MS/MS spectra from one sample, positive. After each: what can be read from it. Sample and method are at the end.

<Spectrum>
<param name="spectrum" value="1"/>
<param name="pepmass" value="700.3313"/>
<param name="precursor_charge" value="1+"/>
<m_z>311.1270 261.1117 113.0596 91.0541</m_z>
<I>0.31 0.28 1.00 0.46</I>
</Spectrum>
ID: Low-mass fragments fit 91.0541 C7H7+. Commonly read as 91.0541 (benzyl or tropylium), though other structures fit. Formula candidates: C37H50NO12+ (100% of fragment height). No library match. Retention time: 353 s.

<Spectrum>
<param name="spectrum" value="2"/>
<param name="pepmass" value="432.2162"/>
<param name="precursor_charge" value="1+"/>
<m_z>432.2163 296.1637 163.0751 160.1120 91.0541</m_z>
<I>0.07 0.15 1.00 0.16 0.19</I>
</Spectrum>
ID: Tentative composition C27H30NO4+. Retention time: 354 s.
Assigned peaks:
- 91.0541 C7H7+
- 160.1120 C11H14N+
- 163.0751 C10H11O2+
- 296.1637 C19H22NO2+
- 432.2163 C27H30NO4+ precursor

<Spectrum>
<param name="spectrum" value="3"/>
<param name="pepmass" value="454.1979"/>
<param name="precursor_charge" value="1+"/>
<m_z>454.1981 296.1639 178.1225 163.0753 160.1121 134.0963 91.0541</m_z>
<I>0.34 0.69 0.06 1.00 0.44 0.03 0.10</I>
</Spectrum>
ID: Low-mass fragments fit 160.1121 C11H14N+, 91.0541 C7H7+. Formula candidates: C22H33NO7P+ (100% of fragment height); C24H28N3O6+ (100% of fragment height). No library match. Retention time: 354 s.

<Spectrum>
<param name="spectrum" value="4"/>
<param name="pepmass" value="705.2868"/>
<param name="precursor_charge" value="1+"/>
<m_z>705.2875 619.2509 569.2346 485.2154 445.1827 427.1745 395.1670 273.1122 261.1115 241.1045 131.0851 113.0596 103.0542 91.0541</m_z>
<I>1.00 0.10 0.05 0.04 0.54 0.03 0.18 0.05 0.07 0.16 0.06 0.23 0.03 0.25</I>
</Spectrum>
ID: Low-mass fragments fit 131.0851 C10H11+, 103.0542 C8H7+, 91.0541 C7H7+. Commonly read as 91.0541 (benzyl or tropylium), though other structures fit. Formula candidates: C37H46NaO12+ (100% of fragment height). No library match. Retention time: 355 s.

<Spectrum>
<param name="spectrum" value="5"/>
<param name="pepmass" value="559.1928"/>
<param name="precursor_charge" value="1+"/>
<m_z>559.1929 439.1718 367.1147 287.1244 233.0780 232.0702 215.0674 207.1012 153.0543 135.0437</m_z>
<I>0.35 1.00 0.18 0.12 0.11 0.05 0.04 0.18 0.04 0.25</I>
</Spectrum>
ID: Tentative composition C30H32NaO9+. Class: Benzene and substituted derivatives. Another ion of the same compound would help confirm this. Retention time: 356 s.
Assigned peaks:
- 135.0437 C8H7O2+
- 207.1012 C12H15O3+
- 215.0674 C11H12NaO3+
- 233.0780 C11H14NaO4+
- 287.1244 C15H20NaO4+
- 367.1147 C19H20NaO6+
- 559.1929 C30H32NaO9+ precursor

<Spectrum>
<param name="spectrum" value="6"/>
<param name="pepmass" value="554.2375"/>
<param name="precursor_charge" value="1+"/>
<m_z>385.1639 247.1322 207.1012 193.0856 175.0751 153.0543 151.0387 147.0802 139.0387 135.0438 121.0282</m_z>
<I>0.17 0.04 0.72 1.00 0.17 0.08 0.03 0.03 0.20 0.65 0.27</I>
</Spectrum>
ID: Tentative composition C30H36NO9+. Retention time: 356 s.
Assigned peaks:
- 121.0282 C7H5O2+
- 135.0438 C8H7O2+
- 139.0387 C7H7O3+
- 153.0543 C8H9O3+
- 175.0751 C11H11O2+
- 193.0856 C11H13O3+
- 207.1012 C12H15O3+
- 385.1639 C22H25O6+

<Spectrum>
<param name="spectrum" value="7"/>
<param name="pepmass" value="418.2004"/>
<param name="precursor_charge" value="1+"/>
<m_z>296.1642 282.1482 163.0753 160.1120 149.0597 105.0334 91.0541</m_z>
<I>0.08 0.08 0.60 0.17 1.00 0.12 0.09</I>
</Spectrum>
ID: Tentative composition C26H28NO4+. Retention time: 357 s.
Assigned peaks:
- 91.0541 C7H7+
- 105.0334 C7H5O+
- 149.0597 C9H9O2+
- 160.1120 C11H14N+
- 163.0753 C10H11O2+
- 282.1482 C18H20NO2+
- 296.1642 C19H22NO2+
Candidates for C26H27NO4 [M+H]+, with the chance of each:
- COCc1ccc(C(=O)N2CCc3cc(OC)c(OC)cc3C2c2ccccc2)cc1 0.14
- not listed 0.86

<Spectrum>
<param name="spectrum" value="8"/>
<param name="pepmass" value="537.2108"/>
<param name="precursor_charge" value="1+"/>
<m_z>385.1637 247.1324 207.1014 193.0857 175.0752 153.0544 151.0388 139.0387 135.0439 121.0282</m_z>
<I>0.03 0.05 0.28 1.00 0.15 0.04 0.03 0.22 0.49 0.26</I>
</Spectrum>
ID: Ion C30H33O9+, likely [M+H]+ of C30H32O9; structure open. Class: Benzene and substituted derivatives. Retention time: 358 s.
Assigned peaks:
- 121.0282 C7H5O2+
- 135.0439 C8H7O2+
- 139.0387 C7H7O3+
- 153.0544 C8H9O3+
- 175.0752 C11H11O2+
- 193.0857 C11H13O3+
- 207.1014 C12H15O3+
- 247.1324 C15H19O3+

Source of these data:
Source: Homo sapiens
Instrument: Q Exactive
Study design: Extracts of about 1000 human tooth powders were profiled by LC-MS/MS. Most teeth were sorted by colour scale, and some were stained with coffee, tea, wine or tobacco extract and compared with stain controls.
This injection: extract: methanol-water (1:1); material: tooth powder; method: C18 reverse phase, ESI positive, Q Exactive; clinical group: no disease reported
Title: phase2 1000 teeth
